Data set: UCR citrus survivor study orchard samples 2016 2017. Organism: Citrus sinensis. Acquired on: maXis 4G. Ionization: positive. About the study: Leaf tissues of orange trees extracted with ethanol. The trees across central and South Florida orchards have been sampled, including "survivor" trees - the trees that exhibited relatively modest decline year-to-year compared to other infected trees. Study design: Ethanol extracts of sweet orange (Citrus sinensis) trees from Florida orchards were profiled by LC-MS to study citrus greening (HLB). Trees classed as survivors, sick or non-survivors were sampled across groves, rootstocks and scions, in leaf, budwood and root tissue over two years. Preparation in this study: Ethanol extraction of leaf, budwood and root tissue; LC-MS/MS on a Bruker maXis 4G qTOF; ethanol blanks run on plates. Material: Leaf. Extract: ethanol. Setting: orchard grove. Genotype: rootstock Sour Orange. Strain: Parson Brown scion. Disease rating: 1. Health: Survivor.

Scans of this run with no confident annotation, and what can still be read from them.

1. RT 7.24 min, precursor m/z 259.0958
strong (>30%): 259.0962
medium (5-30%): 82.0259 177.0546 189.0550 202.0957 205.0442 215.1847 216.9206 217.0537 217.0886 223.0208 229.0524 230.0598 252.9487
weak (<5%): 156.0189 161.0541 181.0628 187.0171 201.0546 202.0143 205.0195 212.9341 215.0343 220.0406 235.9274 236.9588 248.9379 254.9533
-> Best ion formula, uncertain: C15H15O4+.

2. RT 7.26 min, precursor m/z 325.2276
strong (>30%): 281.1632 [C18H21N2O+] 325.2268 [C21H29N2O+ (precursor)]
medium (5-30%): 176.1056 [C11H14NO+] 282.1641 296.1848
weak (<5%): 133.0913 135.9462 148.0762 [C9H10NO+] 184.0813 224.1154 233.8965 253.1338 255.0616 265.0843 267.1637 283.1568 285.1143 297.1218 306.9074
-> Best ion formula, uncertain: C21H29N2O+. This scan alone may not settle the call.

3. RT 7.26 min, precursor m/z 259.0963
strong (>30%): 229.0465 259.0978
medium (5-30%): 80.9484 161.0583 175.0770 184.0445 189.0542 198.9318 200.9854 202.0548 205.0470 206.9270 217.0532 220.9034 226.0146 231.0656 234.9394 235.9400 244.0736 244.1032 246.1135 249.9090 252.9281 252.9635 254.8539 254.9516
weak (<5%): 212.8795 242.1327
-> Best ion formula, uncertain: C15H15O4+. Much of the strong signal is not assigned to this ion.

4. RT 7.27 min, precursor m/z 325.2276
strong (>30%): 281.1645 [C18H21N2O+] 325.2265 [C21H29N2O+ (precursor)]
medium (5-30%): 176.1082 [C11H14NO+] 253.1353 [C16H17N2O+] 282.1695 296.1850
weak (<5%): 118.0666 148.0769 [C9H10NO+] 174.1227 177.1109 244.9066 252.1379 [C17H18NO+] 252.9087 257.0757 267.2691 269.9416 272.9240 276.2155 280.9581 281.2034 286.1713 291.9100 296.9910 297.1922 298.1889 302.9165 308.8961 311.9376
-> Best ion formula, uncertain: C21H29N2O+. Class: Benzene and substituted derivatives.

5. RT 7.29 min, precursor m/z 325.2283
strong (>30%): 281.1645 [C18H21N2O+] 325.2271 [C21H29N2O+ (precursor)]
medium (5-30%): 176.1041 177.1051 211.0780 237.1027 253.1299 258.9061 272.9476 279.0280 282.1720 292.1550 296.1891 297.1902
weak (<5%): 139.0453 149.1363 160.0733 186.0976 195.1043 251.9092 258.9383 268.9534 270.0690 285.1114 286.1106 288.8874 298.9537 301.1784
-> Best ion formula, uncertain: C21H29N2O+.

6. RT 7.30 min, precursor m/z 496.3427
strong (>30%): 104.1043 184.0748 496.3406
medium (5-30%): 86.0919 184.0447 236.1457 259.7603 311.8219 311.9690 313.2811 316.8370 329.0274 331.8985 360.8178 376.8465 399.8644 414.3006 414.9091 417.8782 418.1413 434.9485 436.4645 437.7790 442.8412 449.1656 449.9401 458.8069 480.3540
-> Best ion formula, uncertain: C24H51NO7P+.

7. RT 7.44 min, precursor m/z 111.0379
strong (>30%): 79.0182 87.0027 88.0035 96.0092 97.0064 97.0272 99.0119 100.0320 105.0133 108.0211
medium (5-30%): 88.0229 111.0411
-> Not annotated.

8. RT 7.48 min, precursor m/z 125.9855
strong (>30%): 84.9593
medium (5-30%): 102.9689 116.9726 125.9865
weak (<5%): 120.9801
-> Likely calcium adduct ion: CaC3H4NO2+.

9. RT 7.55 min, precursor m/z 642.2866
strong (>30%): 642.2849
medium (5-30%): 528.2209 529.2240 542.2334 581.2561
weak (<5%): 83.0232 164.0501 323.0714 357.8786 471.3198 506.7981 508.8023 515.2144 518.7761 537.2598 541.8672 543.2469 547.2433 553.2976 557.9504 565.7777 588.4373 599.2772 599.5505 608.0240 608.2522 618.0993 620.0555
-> Losses from the precursor: HNCO to 599.2772. Small ions: 83.0232 C3H3N2O+.

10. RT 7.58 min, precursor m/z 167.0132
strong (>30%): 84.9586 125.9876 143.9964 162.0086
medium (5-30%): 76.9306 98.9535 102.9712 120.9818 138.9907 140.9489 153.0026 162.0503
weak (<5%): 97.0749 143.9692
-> Likely inorganic or metal-containing ion.

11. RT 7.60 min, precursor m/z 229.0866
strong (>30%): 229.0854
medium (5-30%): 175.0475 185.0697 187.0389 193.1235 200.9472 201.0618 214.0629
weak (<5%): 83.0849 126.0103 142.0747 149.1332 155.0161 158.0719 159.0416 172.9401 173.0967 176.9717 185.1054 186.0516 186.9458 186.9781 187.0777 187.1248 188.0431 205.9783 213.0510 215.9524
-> Composition C14H13O3+; not identified further. This scan alone may not settle the call.

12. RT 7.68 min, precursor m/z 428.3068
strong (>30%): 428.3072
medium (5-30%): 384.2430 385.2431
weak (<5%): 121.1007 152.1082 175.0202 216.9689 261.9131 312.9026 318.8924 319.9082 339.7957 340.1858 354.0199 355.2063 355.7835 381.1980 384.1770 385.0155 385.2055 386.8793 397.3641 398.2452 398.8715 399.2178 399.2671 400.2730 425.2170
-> Best ion formula, uncertain: C29H38N3+. This scan alone may not settle the call.

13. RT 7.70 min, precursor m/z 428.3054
strong (>30%): 428.3060 [C29H38N3+ (precursor)]
medium (5-30%): 384.2424 [C26H30N3+]
weak (<5%): 181.0432 204.9293 219.0979 248.7344 272.8745 286.2417 312.1445 336.8800 337.3905 340.1862 340.8885 355.2175 [C25H27N2+] 361.9568 369.2099 372.1521 378.8880 379.3589 385.2500 386.2656 387.1431 387.8607 388.8855 398.4874 399.2075 400.2663 417.2175
-> Best ion formula, uncertain: C29H38N3+.

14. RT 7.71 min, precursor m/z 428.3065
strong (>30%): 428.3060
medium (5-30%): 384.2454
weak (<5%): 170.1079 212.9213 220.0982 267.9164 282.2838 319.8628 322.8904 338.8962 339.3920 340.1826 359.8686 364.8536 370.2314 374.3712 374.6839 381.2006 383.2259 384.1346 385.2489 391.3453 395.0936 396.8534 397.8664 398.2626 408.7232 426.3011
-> Best ion formula, uncertain: C29H38N3+.

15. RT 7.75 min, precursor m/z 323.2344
strong (>30%): 98.9838 [H4O4P+]
medium (5-30%): 113.1309 [C8H17+] 116.9945
-> Ion C16H36O4P+, likely [M+H]+ of C16H35O4P; structure open. Class: Organic phosphoric acids and derivatives. This scan alone may not settle the call.
Possible structures for C16H35O4P [M+H]+ (probability): Bis(2-ethylhexyl) phosphate, CCCCC(CC)COP(=O)(O)OCC(CC)CCCC, p=0.26; not listed, p=0.74
